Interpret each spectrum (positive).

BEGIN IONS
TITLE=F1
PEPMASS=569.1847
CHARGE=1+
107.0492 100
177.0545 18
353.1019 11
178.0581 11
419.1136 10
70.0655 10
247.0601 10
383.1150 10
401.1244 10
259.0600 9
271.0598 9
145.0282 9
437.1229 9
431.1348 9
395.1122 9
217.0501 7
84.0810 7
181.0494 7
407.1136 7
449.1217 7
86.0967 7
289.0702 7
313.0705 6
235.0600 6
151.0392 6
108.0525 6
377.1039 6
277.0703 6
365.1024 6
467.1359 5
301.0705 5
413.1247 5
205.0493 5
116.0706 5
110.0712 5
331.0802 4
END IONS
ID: Fragments with one fitting formula: 116.0706 C5H10NO2+, 86.0967 C5H12N+, 84.0810 C5H10N+, 70.0655 C4H8N+. No confident formula. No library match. Retention 2.7 min.

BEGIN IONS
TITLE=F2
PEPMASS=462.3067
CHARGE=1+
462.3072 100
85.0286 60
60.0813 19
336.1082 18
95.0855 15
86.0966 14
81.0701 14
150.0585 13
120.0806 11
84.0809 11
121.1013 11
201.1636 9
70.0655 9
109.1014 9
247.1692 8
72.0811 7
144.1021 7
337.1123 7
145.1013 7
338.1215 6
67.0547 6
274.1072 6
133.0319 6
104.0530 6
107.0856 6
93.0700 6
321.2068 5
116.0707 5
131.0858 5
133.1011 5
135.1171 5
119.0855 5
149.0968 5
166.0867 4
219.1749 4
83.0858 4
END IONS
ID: C23H44NO8+; most likely C23H43NO8 as [M+H]+. No structure assigned. A better scan would help confirm this. Retention 2.8 min.
Peak assignments: m/z 60.0813 C3H10N+; m/z 67.0547 C5H7+; m/z 70.0655 C4H8N+; m/z 72.0811 C4H10N+; m/z 81.0701 C6H9+; m/z 83.0858 C6H11+; m/z 84.0809 C5H10N+; m/z 85.0286 C4H5O2+; m/z 86.0966 C5H12N+; m/z 93.0700 C7H9+; m/z 95.0855 C7H11+; m/z 107.0856 C8H11+; m/z 109.1014 C8H13+; m/z 116.0707 C5H10NO2+; m/z 119.0855 C9H11+; m/z 120.0806 C8H10N+; m/z 131.0858 C10H11+; m/z 133.1011 C10H13+; m/z 135.1171 C10H15+; m/z 144.1021 C7H14NO2+; m/z 145.1013 C11H13+; m/z 149.0968 C10H13O+; m/z 166.0867 C9H12NO2+; m/z 201.1636 C15H21+; m/z 219.1749 C15H23O+; m/z 247.1692 C16H23O2+; m/z 462.3072 precursor

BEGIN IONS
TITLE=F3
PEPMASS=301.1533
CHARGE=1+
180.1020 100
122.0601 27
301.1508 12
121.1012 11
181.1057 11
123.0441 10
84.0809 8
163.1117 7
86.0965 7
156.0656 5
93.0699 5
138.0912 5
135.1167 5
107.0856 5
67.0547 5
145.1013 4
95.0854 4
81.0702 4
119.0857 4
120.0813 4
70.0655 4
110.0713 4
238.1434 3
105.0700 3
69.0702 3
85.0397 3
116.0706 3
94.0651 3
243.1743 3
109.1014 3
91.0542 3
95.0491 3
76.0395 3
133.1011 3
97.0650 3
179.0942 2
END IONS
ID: Tentative composition C17H21N2O3+. This spectrum alone may not be enough to confirm it. Retention 2.7 min.
Peak assignments: m/z 67.0547 C5H7+; m/z 81.0702 C6H9+; m/z 84.0809 C5H10N+; m/z 86.0965 C5H12N+; m/z 93.0699 C7H9+; m/z 95.0854 C7H11+; m/z 107.0856 C8H11+; m/z 119.0857 C9H11+; m/z 122.0601 C7H8NO+; m/z 123.0441 C7H7O2+; m/z 135.1167 C10H15+; m/z 138.0912 C8H12NO+; m/z 145.1013 C11H13+; m/z 156.0656 C7H10NO3+; m/z 163.1117 C11H15O+; m/z 180.1020 C10H14NO2+

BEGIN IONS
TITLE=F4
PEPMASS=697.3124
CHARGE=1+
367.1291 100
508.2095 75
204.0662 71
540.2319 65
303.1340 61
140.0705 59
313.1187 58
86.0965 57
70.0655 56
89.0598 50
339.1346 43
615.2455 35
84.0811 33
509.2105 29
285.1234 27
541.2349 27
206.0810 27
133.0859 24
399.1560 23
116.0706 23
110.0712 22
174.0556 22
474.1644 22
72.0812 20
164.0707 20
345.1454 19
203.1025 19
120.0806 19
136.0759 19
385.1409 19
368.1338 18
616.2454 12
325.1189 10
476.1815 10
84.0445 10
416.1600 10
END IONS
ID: Fragments with one fitting formula: 136.0759 C8H10NO+, 120.0806 C8H10N+, 116.0706 C5H10NO2+, 89.0598 C4H9O2+, 86.0965 C5H12N+, 84.0811 C5H10N+, 84.0445 C4H6NO+, 72.0812 C4H10N+, 70.0655 C4H8N+. No confident formula. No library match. Retention 2.7 min.

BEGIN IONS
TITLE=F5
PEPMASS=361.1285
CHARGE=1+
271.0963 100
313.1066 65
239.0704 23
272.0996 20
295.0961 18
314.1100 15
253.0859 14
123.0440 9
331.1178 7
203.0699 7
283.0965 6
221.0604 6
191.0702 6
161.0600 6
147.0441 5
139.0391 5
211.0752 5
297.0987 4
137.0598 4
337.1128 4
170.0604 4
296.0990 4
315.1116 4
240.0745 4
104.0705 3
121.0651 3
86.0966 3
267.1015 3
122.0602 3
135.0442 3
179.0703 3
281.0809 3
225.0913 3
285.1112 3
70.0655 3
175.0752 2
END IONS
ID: Tentative composition C19H21O7+. Another ion of the same compound would help confirm this. Retention 2.7 min.
Peak assignments: m/z 123.0440 C7H7O2+; m/z 137.0598 C8H9O2+; m/z 139.0391 C7H7O3+; m/z 147.0441 C9H7O2+; m/z 161.0600 C10H9O2+; m/z 191.0702 C11H11O3+; m/z 203.0699 C12H11O3+; m/z 211.0752 C14H11O2+; m/z 239.0704 C15H11O3+; m/z 253.0859 C16H13O3+; m/z 271.0963 C16H15O4+ (C3H6O3 lost); m/z 283.0965 C17H15O4+ (C2H6O3 lost); m/z 295.0961 C18H15O4+ (CH6O3 lost); m/z 313.1066 C18H17O5+ (CH4O2 lost); m/z 331.1178 C18H19O6+ (CH2O lost)

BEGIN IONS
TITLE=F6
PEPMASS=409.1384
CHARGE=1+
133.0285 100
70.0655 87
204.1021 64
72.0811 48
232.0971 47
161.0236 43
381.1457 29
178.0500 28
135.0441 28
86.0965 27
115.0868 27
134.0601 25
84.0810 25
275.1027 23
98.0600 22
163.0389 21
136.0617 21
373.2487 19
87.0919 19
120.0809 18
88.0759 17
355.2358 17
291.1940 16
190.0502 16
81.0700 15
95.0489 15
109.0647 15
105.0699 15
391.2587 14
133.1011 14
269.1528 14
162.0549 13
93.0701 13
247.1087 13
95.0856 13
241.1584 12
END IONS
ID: Neutral losses: CO to 381.1457. Fragments with one fitting formula: 133.1011 C10H13+, 120.0809 C8H10N+, 115.0868 C5H11N2O+, 105.0699 C8H9+, 95.0856 C7H11+, 93.0701 C7H9+, 88.0759 C4H10NO+, 87.0919 C4H11N2+, 86.0965 C5H12N+, 84.0810 C5H10N+, 81.0700 C6H9+, 72.0811 C4H10N+, 70.0655 C4H8N+. Tentative formulas, best first: C22H21N2O6+ (92% of fragment height). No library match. Retention 2.7 min.

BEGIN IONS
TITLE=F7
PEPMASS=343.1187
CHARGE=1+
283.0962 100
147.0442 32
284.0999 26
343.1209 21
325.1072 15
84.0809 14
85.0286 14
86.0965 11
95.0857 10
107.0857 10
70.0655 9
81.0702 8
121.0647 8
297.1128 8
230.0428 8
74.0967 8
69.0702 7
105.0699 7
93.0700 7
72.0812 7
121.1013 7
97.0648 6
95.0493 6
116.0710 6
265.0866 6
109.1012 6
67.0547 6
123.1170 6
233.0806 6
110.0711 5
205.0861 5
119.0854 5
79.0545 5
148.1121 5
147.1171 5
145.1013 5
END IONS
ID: Neutral losses: H2O to 325.1072. Tentative formulas, best first: C20H15N4O2+ (89% of fragment height); C12H19N6O4S+ (89% of fragment height). If right, neutral C20H14N4O2, [M+H]+. If C20H15N4O2+: assigned ions: 325.1072 C20H13N4O+, 297.1128 C19H13N4+, 283.0962 C18H11N4+, 147.0442 C9H7O2+, 121.0647 C8H9O+, 105.0699 C8H9+, 95.0493 C6H7O+, 85.0286 C4H5O2+, 79.0545 C6H7+, 67.0547 C5H7+. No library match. Retention 2.7 min.

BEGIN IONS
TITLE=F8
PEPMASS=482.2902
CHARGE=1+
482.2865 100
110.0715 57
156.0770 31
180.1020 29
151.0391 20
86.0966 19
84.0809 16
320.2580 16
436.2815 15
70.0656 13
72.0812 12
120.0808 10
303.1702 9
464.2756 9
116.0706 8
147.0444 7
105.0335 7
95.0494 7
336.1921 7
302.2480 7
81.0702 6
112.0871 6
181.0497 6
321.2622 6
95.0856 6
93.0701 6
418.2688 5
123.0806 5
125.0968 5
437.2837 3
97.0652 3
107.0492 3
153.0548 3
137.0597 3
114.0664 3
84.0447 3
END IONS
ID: Fragments with one fitting formula: 125.0968 C8H13O+, 123.0806 C8H11O+, 120.0808 C8H10N+, 116.0706 C5H10NO2+, 97.0652 C6H9O+, 95.0856 C7H11+, 95.0494 C6H7O+, 93.0701 C7H9+, 86.0966 C5H12N+, 84.0809 C5H10N+, 84.0447 C4H6NO+, 81.0702 C6H9+, 72.0812 C4H10N+, 70.0656 C4H8N+. No confident formula. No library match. Retention 2.8 min.

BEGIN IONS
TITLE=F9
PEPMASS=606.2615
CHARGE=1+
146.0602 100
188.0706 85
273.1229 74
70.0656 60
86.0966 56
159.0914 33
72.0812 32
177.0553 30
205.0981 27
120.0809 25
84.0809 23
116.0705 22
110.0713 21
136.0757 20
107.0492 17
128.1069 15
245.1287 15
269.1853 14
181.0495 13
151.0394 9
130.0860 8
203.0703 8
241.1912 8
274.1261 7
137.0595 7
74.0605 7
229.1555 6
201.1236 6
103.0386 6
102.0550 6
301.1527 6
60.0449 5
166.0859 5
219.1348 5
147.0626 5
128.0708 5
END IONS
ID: Fragments with one fitting formula: 159.0914 C10H11N2+, 120.0809 C8H10N+, 116.0705 C5H10NO2+, 103.0386 C4H7O3+, 102.0550 C4H8NO2+, 86.0966 C5H12N+, 84.0809 C5H10N+, 74.0605 C3H8NO+, 72.0812 C4H10N+, 70.0656 C4H8N+, 60.0449 C2H6NO+. Tentative formulas, best first: C24H40N5O13+ (100% of fragment height). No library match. Retention 2.7 min.

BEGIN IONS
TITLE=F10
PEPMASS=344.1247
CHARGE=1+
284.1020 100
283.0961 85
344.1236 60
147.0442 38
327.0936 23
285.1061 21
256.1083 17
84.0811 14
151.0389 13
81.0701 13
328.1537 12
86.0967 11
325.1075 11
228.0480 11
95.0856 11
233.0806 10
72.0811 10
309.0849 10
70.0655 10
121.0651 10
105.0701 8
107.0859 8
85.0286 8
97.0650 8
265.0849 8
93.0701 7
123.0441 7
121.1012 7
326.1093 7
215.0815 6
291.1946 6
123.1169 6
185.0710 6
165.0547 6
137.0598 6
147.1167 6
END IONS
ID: Fragments with one fitting formula: 147.1167 C11H15+, 123.1169 C9H15+, 121.0651 C8H9O+, 107.0859 C8H11+, 105.0701 C8H9+, 97.0650 C6H9O+, 95.0856 C7H11+, 93.0701 C7H9+, 86.0967 C5H12N+, 85.0286 C4H5O2+, 84.0811 C5H10N+, 81.0701 C6H9+, 72.0811 C4H10N+, 70.0655 C4H8N+. Tentative formulas, best first: C15H20F2N3O2S+ (87% of fragment height); C17H18N3O5+ (77% of fragment height). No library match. Retention 2.7 min.

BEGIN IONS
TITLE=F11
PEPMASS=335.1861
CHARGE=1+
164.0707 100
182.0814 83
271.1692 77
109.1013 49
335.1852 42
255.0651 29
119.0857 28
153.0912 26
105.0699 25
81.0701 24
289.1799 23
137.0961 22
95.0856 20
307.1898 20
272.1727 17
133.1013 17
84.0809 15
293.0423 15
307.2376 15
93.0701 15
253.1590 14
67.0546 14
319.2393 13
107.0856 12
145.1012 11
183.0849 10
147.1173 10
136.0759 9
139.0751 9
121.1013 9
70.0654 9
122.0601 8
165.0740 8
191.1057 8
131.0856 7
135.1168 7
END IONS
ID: Neutral losses: CH2O2 to 289.1799, CH2O2 + H2O to 271.1692. Fragments with one fitting formula: 147.1173 C11H15+, 145.1012 C11H13+, 135.1168 C10H15+, 133.1013 C10H13+, 131.0856 C10H11+, 119.0857 C9H11+, 109.1013 C8H13+, 107.0856 C8H11+, 105.0699 C8H9+, 95.0856 C7H11+, 93.0701 C7H9+, 84.0809 C5H10N+, 81.0701 C6H9+, 70.0654 C4H8N+, 67.0546 C5H7+. No confident formula. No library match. Retention 2.8 min.

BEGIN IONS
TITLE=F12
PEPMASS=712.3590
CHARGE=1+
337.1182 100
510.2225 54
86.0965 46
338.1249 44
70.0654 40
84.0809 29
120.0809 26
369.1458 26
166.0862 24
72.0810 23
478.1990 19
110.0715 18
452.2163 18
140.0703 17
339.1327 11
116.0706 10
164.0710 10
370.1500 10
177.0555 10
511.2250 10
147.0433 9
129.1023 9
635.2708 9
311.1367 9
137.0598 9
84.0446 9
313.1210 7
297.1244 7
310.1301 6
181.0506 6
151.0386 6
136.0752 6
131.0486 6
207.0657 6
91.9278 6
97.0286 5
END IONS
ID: Fragments with one fitting formula: 120.0809 C8H10N+, 116.0706 C5H10NO2+, 97.0286 C5H5O2+, 86.0965 C5H12N+, 84.0809 C5H10N+, 84.0446 C4H6NO+, 72.0810 C4H10N+, 70.0654 C4H8N+. No confident formula. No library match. Retention 2.7 min.

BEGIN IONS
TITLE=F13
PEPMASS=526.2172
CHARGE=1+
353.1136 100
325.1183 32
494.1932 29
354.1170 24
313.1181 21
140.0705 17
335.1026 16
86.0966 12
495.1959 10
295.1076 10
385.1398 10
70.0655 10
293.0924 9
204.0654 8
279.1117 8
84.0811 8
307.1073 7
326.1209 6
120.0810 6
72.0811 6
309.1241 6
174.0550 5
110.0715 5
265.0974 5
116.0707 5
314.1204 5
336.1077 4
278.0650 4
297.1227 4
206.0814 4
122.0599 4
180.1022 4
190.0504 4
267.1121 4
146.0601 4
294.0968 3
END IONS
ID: Tentative composition C27H32N3O8+. Retention 2.8 min.
Peak assignments: m/z 70.0655 C4H8N+; m/z 72.0811 C4H10N+; m/z 84.0811 C5H10N+; m/z 86.0966 C5H12N+; m/z 110.0715 C5H8N3+; m/z 116.0707 C5H10NO2+; m/z 120.0810 C8H10N+; m/z 122.0599 C7H8NO+; m/z 140.0705 C7H10NO2+; m/z 174.0550 C10H8NO2+; m/z 204.0654 C11H10NO3+; m/z 206.0814 C11H12NO3+; m/z 265.0974 C16H13N2O2+; m/z 278.0650 C13H12NO6+; m/z 279.1117 C17H15N2O2+; m/z 293.0924 C17H13N2O3+; m/z 295.1076 C17H15N2O3+; m/z 297.1227 C17H17N2O3+; m/z 307.1073 C18H15N2O3+; m/z 309.1241 C18H17N2O3+; m/z 313.1181 C17H17N2O4+; m/z 325.1183 C18H17N2O4+; m/z 335.1026 C19H15N2O4+; m/z 353.1136 C19H17N2O5+; m/z 385.1398 C20H21N2O6+; m/z 494.1932 C26H28N3O7+ (CH4O lost)

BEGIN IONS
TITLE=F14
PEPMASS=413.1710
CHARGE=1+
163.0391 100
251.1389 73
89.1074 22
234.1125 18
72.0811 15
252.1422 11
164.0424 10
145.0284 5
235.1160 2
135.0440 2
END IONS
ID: Tentatively Dicaffeoylputrescine, O=C(C=Cc1ccc(O)c(O)c1)NCCCCNC(=O)C=Cc1ccc(O)c(O)c1 (C22H24N2O6, [M+H]+). Retention 2.7 min.
Peak assignments: m/z 72.0811 C4H10N+; m/z 89.1074 C4H13N2+; m/z 145.0284 C9H5O2+; m/z 163.0391 C9H7O3+; m/z 234.1125 C13H16NO3+; m/z 251.1389 C13H19N2O3+
Ranked candidates for C22H24N2O6 [M+H]+: Dicaffeoylputrescine, O=C(C=Cc1ccc(O)c(O)c1)NCCCCNC(=O)C=Cc1ccc(O)c(O)c1 0.65; none of these 0.35

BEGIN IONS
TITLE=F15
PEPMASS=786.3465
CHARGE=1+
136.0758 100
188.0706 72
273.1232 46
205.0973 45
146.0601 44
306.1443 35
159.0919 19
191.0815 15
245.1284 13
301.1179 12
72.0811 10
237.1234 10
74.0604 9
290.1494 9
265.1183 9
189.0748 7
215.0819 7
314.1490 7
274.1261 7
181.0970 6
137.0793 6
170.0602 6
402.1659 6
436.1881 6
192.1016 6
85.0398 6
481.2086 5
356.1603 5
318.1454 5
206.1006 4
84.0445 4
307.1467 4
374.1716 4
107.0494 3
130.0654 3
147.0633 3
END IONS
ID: Fragments with one fitting formula: 159.0919 C10H11N2+, 85.0398 C3H5N2O+, 74.0604 C3H8NO+, 72.0811 C4H10N+. No confident formula. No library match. Retention 2.7 min.

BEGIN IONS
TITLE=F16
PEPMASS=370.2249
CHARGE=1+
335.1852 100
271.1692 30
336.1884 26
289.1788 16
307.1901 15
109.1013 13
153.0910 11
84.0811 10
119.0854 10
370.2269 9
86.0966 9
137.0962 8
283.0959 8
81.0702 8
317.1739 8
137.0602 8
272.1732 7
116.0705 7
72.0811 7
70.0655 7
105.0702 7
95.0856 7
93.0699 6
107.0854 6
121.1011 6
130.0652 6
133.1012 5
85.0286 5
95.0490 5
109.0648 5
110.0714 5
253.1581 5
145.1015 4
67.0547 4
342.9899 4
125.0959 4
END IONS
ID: Fragments with one fitting formula: 133.1012 C10H13+, 130.0652 C9H8N+, 119.0854 C9H11+, 116.0705 C5H10NO2+, 109.1013 C8H13+, 107.0854 C8H11+, 105.0702 C8H9+, 95.0856 C7H11+, 93.0699 C7H9+, 86.0966 C5H12N+, 85.0286 C4H5O2+, 84.0811 C5H10N+, 81.0702 C6H9+, 72.0811 C4H10N+, 70.0655 C4H8N+. No confident formula. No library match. Retention 2.8 min.

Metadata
Organism or sample type: Mus musculus
MS platform: Q Exactive
Study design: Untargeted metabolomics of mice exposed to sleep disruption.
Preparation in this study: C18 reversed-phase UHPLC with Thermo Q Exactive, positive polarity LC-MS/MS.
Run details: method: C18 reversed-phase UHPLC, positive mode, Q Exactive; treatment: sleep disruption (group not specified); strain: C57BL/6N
Title: ONR MouseStudy
Accession: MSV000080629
